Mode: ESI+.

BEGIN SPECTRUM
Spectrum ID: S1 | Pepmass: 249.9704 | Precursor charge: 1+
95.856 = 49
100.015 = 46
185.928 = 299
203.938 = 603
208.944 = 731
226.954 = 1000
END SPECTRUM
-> Reads as inorganic or metal-containing ion. Elutes at 2.6 min.

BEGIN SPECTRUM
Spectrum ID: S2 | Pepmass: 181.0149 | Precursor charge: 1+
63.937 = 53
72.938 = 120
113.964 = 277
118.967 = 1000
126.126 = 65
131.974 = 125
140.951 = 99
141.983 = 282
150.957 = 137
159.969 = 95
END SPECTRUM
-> Reads as inorganic or metal-containing ion. Elutes at 2.6 min.

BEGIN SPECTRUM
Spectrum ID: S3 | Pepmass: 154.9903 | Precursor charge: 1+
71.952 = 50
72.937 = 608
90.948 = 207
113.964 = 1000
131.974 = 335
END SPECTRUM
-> Reads as inorganic or metal-containing ion. Elutes at 2.6 min.

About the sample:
Mass spectrometer: Q Exactive
Run type: blank
Method: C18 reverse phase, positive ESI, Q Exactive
Dataset: ABX 3D Mouse Plates 17-21
Repository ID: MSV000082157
